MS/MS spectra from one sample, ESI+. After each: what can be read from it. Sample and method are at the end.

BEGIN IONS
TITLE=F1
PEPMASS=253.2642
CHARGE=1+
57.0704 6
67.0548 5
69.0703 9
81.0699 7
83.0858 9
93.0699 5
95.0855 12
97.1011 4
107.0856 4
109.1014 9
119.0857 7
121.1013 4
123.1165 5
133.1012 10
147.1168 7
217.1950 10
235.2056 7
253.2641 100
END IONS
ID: Small ions: 109.1014 C8H13+, 97.1011 C7H13+, 95.0855 C7H11+, 83.0858 C6H11+, 81.0699 C6H9+, 69.0703 C5H9+, 67.0548 C5H7+. tR 4.9 min.

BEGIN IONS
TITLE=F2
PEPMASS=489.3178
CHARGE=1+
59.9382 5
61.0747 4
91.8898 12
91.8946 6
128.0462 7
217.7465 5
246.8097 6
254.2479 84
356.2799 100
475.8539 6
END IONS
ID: Formula candidates: C24H45N2O8+ (49% of fragment height). tR 4.6 min.

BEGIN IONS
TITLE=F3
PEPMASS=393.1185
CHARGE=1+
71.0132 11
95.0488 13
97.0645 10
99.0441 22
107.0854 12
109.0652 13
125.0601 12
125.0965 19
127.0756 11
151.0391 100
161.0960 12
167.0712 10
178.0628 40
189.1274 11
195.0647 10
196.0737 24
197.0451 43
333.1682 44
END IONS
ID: Likely formula C19H20O9 ([M+H]+, ion C19H21O9+). tR 3.1 min.
Annotated peaks: m/z 71.0132 C3H3O2+ | m/z 95.0488 C6H7O+ | m/z 97.0645 C6H9O+ | m/z 99.0441 C5H7O2+ | m/z 107.0854 C8H11+ | m/z 109.0652 C7H9O+ | m/z 125.0601 C7H9O2+ | m/z 125.0965 C8H13O+ | m/z 127.0756 C7H11O2+ | m/z 151.0391 C8H7O3+ | m/z 161.0960 C11H13O+ | m/z 167.0712 C9H11O3+ | m/z 178.0628 C10H10O3+• | m/z 189.1274 C13H17O+ | m/z 195.0647 C10H11O4+ | m/z 196.0737 C10H12O4+• | m/z 197.0451 C9H9O5+

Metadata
Organism: Homo sapiens
Acquired on: Q Exactive
Sample metadata: material: skin swab
Title: Pharm vs Control Skin study
Repository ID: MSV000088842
